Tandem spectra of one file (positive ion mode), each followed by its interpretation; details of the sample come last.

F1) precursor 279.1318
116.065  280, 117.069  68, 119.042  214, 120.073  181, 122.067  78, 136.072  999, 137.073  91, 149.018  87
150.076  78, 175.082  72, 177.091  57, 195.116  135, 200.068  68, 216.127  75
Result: Ion C14H19N2O4+, likely [M+H]+ of C14H18N2O4; structure open. Class: Carboxylic acids and derivatives. A better scan would help confirm this. Confidence 0.89. RT 0.8 min.
Ranked candidates for C14H18N2O4 [M+H]+: tyrosyl-proline, NC(Cc1ccc(O)cc1)C(=O)N1CCCC1C(=O)O, p=0.13; not listed, p=0.87

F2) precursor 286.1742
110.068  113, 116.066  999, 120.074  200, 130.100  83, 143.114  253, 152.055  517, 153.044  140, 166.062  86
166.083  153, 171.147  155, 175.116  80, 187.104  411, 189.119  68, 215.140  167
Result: Peaks explained: 215.140 C10H19N2O3+, 166.083 C4H12N3O4+. Ion formula probably C13H24N3O4+. Some main peaks are unassigned, so the spectrum may be mixed. RT 0.5 min.

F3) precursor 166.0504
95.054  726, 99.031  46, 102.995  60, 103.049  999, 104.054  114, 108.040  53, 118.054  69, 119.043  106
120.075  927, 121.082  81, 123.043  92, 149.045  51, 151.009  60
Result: Ion formula probably C8H8NO3+. A better scan would help confirm this. Some main peaks are unassigned, so the spectrum may be mixed. RT 0.3 min.

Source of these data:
Source given for the study: animalia
Acquired on: maXis
Preparation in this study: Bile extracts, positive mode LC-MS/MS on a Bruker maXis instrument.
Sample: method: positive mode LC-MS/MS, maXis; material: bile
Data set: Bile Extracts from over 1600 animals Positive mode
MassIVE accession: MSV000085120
